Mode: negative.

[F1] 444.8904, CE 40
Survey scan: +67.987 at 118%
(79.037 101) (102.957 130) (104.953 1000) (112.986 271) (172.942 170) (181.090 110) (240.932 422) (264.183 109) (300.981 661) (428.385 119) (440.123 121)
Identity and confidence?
Reads as inorganic or metal-containing ion. (p = 0.80). tR 10.8 min.

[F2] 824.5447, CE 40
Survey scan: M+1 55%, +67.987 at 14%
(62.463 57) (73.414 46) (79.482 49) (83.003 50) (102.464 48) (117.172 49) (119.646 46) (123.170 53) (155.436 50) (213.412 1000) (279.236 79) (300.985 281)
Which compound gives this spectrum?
Ion formula probably C45H79NO10P-. Some main peaks are unassigned, so the spectrum may be mixed. tR 10.5 min.

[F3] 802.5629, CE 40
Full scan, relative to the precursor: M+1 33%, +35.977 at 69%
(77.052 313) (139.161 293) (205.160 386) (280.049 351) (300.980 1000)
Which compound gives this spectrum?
Ion formula probably C43H81NO10P-. This scan alone may not settle the call. tR 10.3 min.

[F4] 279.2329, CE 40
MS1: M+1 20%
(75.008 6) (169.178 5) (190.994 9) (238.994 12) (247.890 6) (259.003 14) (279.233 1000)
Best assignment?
Ion formula probably C18H31O2-. Possibly formed in the source. tR 10.8 min.

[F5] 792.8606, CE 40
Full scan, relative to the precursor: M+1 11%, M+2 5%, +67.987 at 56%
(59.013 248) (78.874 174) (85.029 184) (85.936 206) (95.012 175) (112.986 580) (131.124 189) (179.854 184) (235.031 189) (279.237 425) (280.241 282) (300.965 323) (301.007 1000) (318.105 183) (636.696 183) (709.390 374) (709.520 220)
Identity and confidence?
Not annotated. tR 10.7 min.

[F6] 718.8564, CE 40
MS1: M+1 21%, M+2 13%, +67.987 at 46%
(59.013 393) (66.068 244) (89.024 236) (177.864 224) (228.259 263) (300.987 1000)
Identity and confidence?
No annotation. tR 10.7 min.

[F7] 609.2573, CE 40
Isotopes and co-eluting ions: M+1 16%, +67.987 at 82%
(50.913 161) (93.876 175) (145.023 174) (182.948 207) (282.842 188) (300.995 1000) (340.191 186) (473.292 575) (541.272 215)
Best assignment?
No confident match or formula. tR 10.5 min.

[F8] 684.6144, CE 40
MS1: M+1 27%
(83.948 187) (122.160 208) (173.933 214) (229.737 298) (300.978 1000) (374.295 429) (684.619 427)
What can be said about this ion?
Reads as inorganic or metal-containing ion. (p = 0.65). tR 10.8 min.

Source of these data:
Sample origin: Triticum aestivum
MS platform: Thermo Q Exactive HF-X Orbitrap
Extract: 80% methanol
Method: negative polarity, C18
Material: grain
Strain: Zhengmai 7698
Sample: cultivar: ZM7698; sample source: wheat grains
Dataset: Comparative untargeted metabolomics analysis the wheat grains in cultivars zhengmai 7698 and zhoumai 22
